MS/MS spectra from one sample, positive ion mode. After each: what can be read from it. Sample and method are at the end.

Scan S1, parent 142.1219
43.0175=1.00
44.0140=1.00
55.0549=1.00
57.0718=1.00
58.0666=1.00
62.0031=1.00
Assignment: Ion formula probably C8H16NO+. Confidence 0.82. Eluted at 3.4 min.
Annotated peaks: 58.0666 = C3H8N+ loss of C5H8O; 55.0549 = C4H7+ loss of C4H9NO; 44.0140 = CH2NO+ loss of C7H14; 43.0175 = C2H3O+ loss of C6H13N

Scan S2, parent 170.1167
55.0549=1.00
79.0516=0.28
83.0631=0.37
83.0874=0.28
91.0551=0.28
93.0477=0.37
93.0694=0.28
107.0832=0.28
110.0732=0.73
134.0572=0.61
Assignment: The ion is C9H16NO2+. Much of the strong signal is not assigned to this ion. Eluted at 3.4 min.

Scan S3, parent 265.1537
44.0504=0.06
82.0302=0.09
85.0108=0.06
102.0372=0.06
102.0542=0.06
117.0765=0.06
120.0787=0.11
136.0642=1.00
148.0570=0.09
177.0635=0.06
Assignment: The ion is C14H21N2O3+. A better scan would help confirm this. Confidence 0.92. Eluted at 3.4 min.
Annotated peaks: 102.0542 = C4H8NO2+; 82.0302 = C4H4NO+; 44.0504 = C2H6N+

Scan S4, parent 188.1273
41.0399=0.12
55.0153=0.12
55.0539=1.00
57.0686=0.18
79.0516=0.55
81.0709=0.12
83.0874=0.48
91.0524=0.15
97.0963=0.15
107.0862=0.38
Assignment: Ion formula probably C9H18NO3+. A better scan would help confirm this. Much of the strong signal is not assigned to this ion. The spectrum may be mixed. Eluted at 3.4 min.

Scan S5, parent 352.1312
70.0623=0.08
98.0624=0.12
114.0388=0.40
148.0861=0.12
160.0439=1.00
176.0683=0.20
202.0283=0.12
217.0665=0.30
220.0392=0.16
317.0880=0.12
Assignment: The ion is C16H22N3O4S+. Confidence 0.99. Eluted at 3.4 min.
Possible structures (probability): 24% Penicillin G, CC1(C)SC2C(NC(=O)Cc3ccccc3)C(=O)N2C1C(=O)O as [M+NH4]+; 10% Epicillin, CC1(C)SC2C(NC(=O)C(N)C3=CCC=CC3)C(=O)N2C1C(=O)O as [M+H]+; 4% CC(C)(S)C1C(=O)OC2C(NC(=O)Cc3ccccc3)C(=O)N21 as [M+NH4]+; 62% something else
Annotated peaks: 220.0392 = C6H10N3O4S+; 202.0283 = C6H8N3O3S+; 160.0439 = C6H10NO2S+; 148.0861 = C8H10N3+

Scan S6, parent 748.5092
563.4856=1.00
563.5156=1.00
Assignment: Ion formula probably C39H75NO10P+. A better scan would help confirm this. Confidence 0.73. The spectrum may be mixed. Eluted at 3.4 min.
Annotated peaks: 563.5156 = C33H72O4P+; 563.4856 = C32H67O7+

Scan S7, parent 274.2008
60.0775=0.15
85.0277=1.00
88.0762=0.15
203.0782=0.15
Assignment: Ion formula probably C14H28NO4+. Likely class: Fatty Acyls. Confidence 0.68. Eluted at 3.4 min.
Annotated peaks: 88.0762 = C4H10NO+; 85.0277 = C4H5O2+

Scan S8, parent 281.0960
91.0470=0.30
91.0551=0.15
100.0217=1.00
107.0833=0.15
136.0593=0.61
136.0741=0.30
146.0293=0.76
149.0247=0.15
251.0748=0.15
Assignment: Ion C13H17N2O3S+, likely [M+H]+ of C13H16N2O3S; structure open. Much of the strong signal is not assigned to this ion. Eluted at 3.4 min.

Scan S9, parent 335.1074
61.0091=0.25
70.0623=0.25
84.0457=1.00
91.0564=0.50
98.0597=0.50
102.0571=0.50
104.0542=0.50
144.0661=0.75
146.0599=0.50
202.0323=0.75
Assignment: Tentatively Penicillin G, CC1(C)SC2C(NC(=O)Cc3ccccc3)C(=O)N2C1C(=O)O or a related isomer (C16H18N2O4S, [M+H]+). A better scan would help confirm this. Confidence 0.51. Eluted at 3.4 min.
Possible structures for C16H18N2O4S [M+H]+ (probability): 41% Penicillin G, CC1(C)SC2C(NC(=O)Cc3ccccc3)C(=O)N2C1C(=O)O; 59% something else
Annotated peaks: 202.0323 = C11H8NOS+; 146.0599 = C9H8NO+; 144.0661 = C6H10NO3+; 104.0542 = C4H10NS+; 98.0597 = C5H8NO+; 91.0564 = C4H11S+; 84.0457 = C4H6NO+; 61.0091 = C2H5S+

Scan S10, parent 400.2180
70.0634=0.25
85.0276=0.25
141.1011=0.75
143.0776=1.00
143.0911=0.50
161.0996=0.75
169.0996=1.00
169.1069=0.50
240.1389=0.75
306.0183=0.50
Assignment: Ion C17H30N5O6+, likely [M+H]+ of C17H29N5O6; structure open. Likely class: Polypeptides. A better scan would help confirm this. Confidence 0.79. Eluted at 3.4 min.
Possible structures for C17H29N5O6 [M+H]+ (probability): 9% CC(N)C(=O)N1CCCC1C(=O)NC(C)C(=O)NC(C)C(=O)NC(C)C(=O)O (in silico); 4% CC(NC(=O)C(C)NC(=O)C(C)NC(=O)C(C)NC(=O)C1CCCN1)C(=O)O; 87% something else
Annotated peaks: 169.1069 = C7H13N4O+; 169.0996 = C13H13+; 143.0911 = C5H11N4O+; 141.1011 = C7H13N2O+; 85.0276 = C4H5O2+

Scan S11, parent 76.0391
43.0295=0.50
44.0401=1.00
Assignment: Ion formula probably C2H6NO2+. Much of the strong signal is not assigned to this ion. Eluted at 3.5 min.

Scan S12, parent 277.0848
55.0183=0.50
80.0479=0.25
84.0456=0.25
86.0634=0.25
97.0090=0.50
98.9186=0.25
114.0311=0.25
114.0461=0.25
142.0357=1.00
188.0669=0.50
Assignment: Candidate ion formulas, none certain: C10H17N2O5S+ 0.09. Small ions: 84.0456 C4H6NO+, 55.0183 C3H3O+. Eluted at 3.5 min.

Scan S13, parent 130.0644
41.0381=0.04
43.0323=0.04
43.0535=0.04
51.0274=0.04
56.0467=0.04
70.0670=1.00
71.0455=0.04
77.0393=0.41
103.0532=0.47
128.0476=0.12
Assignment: The ion is C9H8N+. A better scan would help confirm this. Eluted at 3.5 min.

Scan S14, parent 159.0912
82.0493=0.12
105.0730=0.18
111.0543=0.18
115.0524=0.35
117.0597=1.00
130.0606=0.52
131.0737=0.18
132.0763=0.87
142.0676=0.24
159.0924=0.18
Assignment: The ion is C10H11N2+. May be an in-source fragment. Much of the strong signal is not assigned to this ion. Eluted at 3.5 min.

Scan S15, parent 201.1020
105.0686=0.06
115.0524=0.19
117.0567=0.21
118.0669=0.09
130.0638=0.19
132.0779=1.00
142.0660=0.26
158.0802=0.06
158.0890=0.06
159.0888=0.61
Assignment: The ion is C12H13N2O+. A better scan would help confirm this. Much of the strong signal is not assigned to this ion. Eluted at 3.5 min.

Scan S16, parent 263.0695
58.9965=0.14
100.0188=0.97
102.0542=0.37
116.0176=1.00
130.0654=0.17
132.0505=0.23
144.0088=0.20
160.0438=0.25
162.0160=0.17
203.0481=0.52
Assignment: Ion C9H15N2O5S+, likely [M+H]+ of C9H14N2O5S; structure open. Likely class: Carboxylic acids and derivatives. Confidence 0.87. Eluted at 3.5 min.
Annotated peaks: 203.0481 = C7H11N2O3S+ loss of C2H4O2; 160.0438 = C6H10NO2S+; 130.0654 = C9H8N+; 116.0176 = C4H6NOS+; 102.0542 = C4H8NO2+; 58.9965 = C2H3S+

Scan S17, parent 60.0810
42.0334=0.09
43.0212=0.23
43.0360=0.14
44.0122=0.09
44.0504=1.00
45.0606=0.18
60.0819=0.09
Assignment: The ion is C3H10N+. May be an in-source fragment. Confidence 0.93. Eluted at 3.5 min.
Annotated peaks: 60.0819 = C3H10N+ (precursor); 44.0504 = C2H6N+ loss of CH4

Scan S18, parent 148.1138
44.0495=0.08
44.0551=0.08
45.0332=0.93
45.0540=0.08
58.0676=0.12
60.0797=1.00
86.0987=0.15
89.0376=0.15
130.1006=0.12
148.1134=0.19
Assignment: Small ions: 60.0797 C3H10N+, 44.0495 C2H6N+. Eluted at 3.5 min.

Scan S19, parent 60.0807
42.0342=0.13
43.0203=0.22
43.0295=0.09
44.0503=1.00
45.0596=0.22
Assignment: The ion is C3H10N+. May be an in-source fragment. Confidence 0.91. Eluted at 3.5 min.
Annotated peaks: 44.0503 = C2H6N+ loss of CH4

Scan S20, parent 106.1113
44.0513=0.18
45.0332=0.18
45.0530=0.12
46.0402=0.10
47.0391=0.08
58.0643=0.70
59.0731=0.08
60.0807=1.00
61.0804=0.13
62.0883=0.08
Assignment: Small ions: 60.0807 C3H10N+. The spectrum may be mixed. Eluted at 3.5 min.

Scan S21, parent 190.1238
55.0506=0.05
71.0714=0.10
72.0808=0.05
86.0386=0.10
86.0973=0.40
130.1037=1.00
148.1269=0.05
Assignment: Precursor loses C2H4O2 to 130.1037. Eluted at 3.5 min.

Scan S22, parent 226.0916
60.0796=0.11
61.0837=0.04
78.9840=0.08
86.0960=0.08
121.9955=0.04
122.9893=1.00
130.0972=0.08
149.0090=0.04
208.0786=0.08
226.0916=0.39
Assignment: Candidate ion formulas, none certain: C8H20NO2S2+ 0.61. Top candidate: [M+H]+ of C8H19NO2S2. Assuming C8H20NO2S2+: peaks explained: 86.0960 C5H12N+, 78.9840 CH3O2S+, 60.0796 C3H10N+. Eluted at 3.5 min.

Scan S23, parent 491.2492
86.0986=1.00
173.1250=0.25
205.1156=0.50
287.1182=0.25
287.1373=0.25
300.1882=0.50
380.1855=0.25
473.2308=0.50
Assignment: The ion is C21H39N4O7S+. A better scan would help confirm this. Eluted at 3.5 min.

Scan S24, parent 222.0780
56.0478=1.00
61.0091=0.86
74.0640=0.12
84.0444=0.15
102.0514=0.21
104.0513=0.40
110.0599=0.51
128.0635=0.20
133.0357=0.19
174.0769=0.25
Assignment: Ion C8H16NO4S+, likely [M+H]+ of C8H15NO4S; structure open. Likely class: Carboxylic acids and derivatives. Confidence 0.94. Eluted at 3.5 min.
Annotated peaks: 174.0769 = C7H12NO4+ loss of CH4S; 110.0599 = C6H8NO+; 104.0513 = C4H10NS+; 84.0444 = C4H6NO+; 61.0091 = C2H5S+

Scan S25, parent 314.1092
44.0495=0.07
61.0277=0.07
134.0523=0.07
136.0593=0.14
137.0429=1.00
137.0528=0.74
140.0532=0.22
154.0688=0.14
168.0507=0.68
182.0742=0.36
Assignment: Ion formula probably C11H16N5O6+. Confidence 0.55. Eluted at 3.6 min.
Annotated peaks: 136.0593 = C4H10NO4+; 61.0277 = C2H5O2+; 44.0495 = C2H6N+

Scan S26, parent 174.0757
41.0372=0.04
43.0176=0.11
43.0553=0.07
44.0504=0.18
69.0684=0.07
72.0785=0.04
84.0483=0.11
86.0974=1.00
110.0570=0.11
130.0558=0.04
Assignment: Ion formula probably C7H12NO4+. This spectrum alone may not be enough to confirm it. Confidence 0.62. Eluted at 3.6 min.
Annotated peaks: 86.0974 = C5H12N+ loss of C2O4; 69.0684 = C5H9+; 44.0504 = C2H6N+; 43.0553 = C3H7+; 43.0176 = C2H3O+

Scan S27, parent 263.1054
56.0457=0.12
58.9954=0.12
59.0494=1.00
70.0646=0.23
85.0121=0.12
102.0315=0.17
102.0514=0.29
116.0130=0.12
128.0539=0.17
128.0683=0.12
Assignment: Small ions: 70.0646 C4H8N+, 59.0494 C3H7O+. Eluted at 3.6 min.

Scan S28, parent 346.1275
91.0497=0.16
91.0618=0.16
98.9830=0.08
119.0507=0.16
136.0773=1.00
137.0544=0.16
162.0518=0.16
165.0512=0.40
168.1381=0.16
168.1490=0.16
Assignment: The ion is C18H20NO6+. A better scan would help confirm this. Much of the strong signal is not assigned to this ion. Eluted at 3.6 min.

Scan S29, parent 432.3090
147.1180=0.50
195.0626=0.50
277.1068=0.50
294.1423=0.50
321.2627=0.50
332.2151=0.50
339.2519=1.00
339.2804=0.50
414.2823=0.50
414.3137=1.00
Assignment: Ion formula probably C26H42NO4+. Another ion of the same compound would help confirm this. Much of the strong signal is not assigned to this ion. Eluted at 3.6 min.

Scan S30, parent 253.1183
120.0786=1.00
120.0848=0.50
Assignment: [M+H]+ of C12H16N2O4; probably Ser-phe, NC(CO)C(=O)NC(Cc1ccccc1)C(=O)O or a near isomer. A better scan would help confirm this. Confidence 0.75. Eluted at 3.6 min.
Possible structures for C12H16N2O4 [M+H]+ (probability): 28% Ser-phe, NC(CO)C(=O)NC(Cc1ccccc1)C(=O)O; 9% H-Phe-Ser-OH, NC(Cc1ccccc1)C(=O)NC(CO)C(=O)O; 63% something else

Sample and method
Organism or sample type: Homo sapiens
Mass spectrometer: ABI Sciex 6600 TripleTOF
Sample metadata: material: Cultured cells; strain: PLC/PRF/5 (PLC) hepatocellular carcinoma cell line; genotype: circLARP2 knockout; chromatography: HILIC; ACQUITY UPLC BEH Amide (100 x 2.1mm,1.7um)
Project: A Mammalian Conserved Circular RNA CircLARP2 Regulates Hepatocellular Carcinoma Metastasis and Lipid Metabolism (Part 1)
